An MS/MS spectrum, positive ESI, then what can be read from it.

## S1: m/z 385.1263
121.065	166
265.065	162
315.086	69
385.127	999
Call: Ion C19H22NaO7+, likely [M+Na]+ of C19H22O7; structure open. Confidence 0.74. RT 5.3 min.
Chance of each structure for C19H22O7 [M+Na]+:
  COC(=O)C1=COC(C)C(C=O)C1CC(=O)OCCc1ccc(O)cc1, p=0.26
  COC(=O)CC1C(C(=O)OCCc2ccc(O)cc2)=COC(C)C1C=O, p=0.07
  Ligstroside-aglycone, CC=C1C(O)OC=C(C(=O)OC)C1CC(=O)OCCc1ccc(O)cc1, p=0.07
  COC(=O)C1=COC(C)C(C=O)C1CC(=O)OCCc1cccc(O)c1 (in silico), p=0.03
  other, p=0.57
Peak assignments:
  121.065 = C8H9O+
  315.086 = C17H15O6+ loss of C2H7NaO
  385.127 = precursor

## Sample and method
Source given for the study: food metagenome
Instrument: maXis
Study design: Untargeted LC-MS/MS metabolomics of simple and complex foods extracted in ethanol, part of a global food survey (plate 1). Samples were run at different dilutions alongside solvent blanks and standard mixes.
Preparation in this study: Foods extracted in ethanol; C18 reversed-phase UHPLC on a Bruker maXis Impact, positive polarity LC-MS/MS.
Material: food
Extract: ethanol
Method: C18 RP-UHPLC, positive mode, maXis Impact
Dose: 10x dilution
Project: FOOD Project - Plate 1
